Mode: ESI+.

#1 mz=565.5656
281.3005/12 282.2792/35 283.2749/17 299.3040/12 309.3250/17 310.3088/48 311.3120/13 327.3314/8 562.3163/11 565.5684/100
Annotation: Tentative composition C36H73N2O2+. Observed at 530 s.
Structure candidates for C36H72N2O2 [M+H]+, most likely first: N-[2-(hexadecanoylamino)ethyl]octadecanamide, CCCCCCCCCCCCCCCCCC(=O)NCCNC(=O)CCCCCCCCCCCCCCC 0.37; N-[4-(hexadecanoylamino)butyl]hexadecanamide, CCCCCCCCCCCCCCCC(=O)NCCCCNC(=O)CCCCCCCCCCCCCCC 0.13; none of these 0.50
Peak assignments: 282.2792: C18H36NO+; 283.2749: C17H35N2O+; 299.3040: C18H39N2O+; 309.3250: C20H41N2+; 310.3088: C20H40NO+

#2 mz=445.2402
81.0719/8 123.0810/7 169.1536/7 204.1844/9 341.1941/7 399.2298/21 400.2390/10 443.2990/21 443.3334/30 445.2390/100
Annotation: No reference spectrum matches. Formula: undetermined. Small ions: 123.0810 C8H11O+. Observed at 554 s.

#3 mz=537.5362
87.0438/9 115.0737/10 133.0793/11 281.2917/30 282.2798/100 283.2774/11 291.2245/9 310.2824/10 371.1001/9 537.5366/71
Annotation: C34H69N2O2+; most likely C34H68N2O2 as [M+H]+. No structure assigned. Observed at 545 s.
Structure candidates for C34H68N2O2 [M+H]+, most likely first: N-[2-(hexadecanoylamino)ethyl]hexadecanamide, CCCCCCCCCCCCCCCC(=O)NCCNC(=O)CCCCCCCCCCCCCCC 0.20; 2-hexyl-N-[2-(2-hexyldecanoylamino)ethyl]decanamide, CCCCCCCCC(CCCCCC)C(=O)NCCNC(=O)C(CCCCCC)CCCCCCCC 0.04; none of these 0.76
Peak assignments: 87.0438: C4H7O2+; 282.2798: C18H36NO+; 537.5366: C34H69N2O2+ precursor

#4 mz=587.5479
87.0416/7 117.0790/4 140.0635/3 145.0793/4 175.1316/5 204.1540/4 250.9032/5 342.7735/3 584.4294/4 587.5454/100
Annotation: Ion formula C36H72N2NaO2+; adduct and structure open. This ion alone may not settle the call. Observed at 535 s.

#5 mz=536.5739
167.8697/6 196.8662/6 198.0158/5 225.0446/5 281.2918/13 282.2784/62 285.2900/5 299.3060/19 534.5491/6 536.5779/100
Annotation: Tentative composition C36H74NO+. A better scan would help confirm this. Observed at 568 s.
Structure candidates for C36H73NO [M+H]+, most likely first: N-octadecyloctadecan-1-imine oxide, CCCCCCCCCCCCCCCCCC=[N+]([O-])CCCCCCCCCCCCCCCCCC 0.10; N-octadecyloctadecanamide, CCCCCCCCCCCCCCCCCCNC(=O)CCCCCCCCCCCCCCCCC 0.06; 16-methyl-N-(16-methylheptadecyl)heptadecanamide, CC(C)CCCCCCCCCCCCCCCNC(=O)CCCCCCCCCCCCCCC(C)C 0.03; none of these 0.81
Peak assignments: 282.2784: C18H36NO+; 536.5779: C36H74NO+ precursor

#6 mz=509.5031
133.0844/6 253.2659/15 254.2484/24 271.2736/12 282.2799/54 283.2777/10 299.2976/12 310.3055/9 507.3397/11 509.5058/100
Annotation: Tentative composition C32H65N2O2+. Observed at 581 s.
Structure candidates for C32H64N2O2 [M+H]+, most likely first: N-[2-(tetradecanoylamino)ethyl]hexadecanamide, CCCCCCCCCCCCCCCC(=O)NCCNC(=O)CCCCCCCCCCCCC 0.14; none of these 0.86
Peak assignments: 254.2484: C16H32NO+; 271.2736: C16H35N2O+; 282.2799: C18H36NO+; 509.5058: C32H65N2O2+ precursor

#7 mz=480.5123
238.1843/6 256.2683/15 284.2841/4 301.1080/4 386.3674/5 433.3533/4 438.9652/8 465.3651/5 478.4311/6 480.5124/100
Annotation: Tentative composition C32H66NO+. A better scan would help confirm this. Observed at 565 s.

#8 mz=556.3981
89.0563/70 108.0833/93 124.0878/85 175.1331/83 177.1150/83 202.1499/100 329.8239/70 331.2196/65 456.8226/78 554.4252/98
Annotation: Tentative composition C34H54NO5+. A better scan would help confirm this. Some main peaks are unassigned, so the spectrum may be mixed. Observed at 535 s.

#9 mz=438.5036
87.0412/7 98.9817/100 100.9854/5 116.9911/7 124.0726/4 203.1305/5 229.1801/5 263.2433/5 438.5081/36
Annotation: Likely inorganic or metal-containing ion. Observed at 555 s.

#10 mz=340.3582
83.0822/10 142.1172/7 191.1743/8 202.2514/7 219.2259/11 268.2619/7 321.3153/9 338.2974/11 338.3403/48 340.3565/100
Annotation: Tentative composition C22H46NO+. A better scan would help confirm this. Observed at 534 s.

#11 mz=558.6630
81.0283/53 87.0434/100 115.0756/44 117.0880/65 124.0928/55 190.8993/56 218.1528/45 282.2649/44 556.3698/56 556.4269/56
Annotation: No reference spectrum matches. Formula: undetermined. Small ions: 115.0756 C6H11O2+, 87.0434 C4H7O2+. Observed at 544 s.

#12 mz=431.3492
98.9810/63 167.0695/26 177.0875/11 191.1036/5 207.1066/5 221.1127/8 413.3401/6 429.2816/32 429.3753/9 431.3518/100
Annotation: Tentative composition C28H47O3+. A better scan would help confirm this. Observed at 549 s.

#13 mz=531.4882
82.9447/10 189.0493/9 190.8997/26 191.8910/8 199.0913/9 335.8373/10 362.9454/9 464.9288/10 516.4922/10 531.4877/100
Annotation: Tentative composition C32H64N2NaO2+. This ion alone may not settle the call. Observed at 583 s.

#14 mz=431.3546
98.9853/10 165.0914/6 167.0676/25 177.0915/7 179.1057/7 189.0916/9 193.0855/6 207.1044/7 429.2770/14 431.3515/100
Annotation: Tentative composition C28H47O3+. A better scan would help confirm this. Observed at 550 s.

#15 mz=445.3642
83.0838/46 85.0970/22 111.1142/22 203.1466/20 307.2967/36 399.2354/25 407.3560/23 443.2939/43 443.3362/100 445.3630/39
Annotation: Tentative composition C29H49O3+. A better scan would help confirm this. Observed at 538 s.

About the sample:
Acquired on: maXis
Study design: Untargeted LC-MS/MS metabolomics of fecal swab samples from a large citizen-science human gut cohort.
Sample metadata: run type: blank
Project: AmericanGut3K dataset
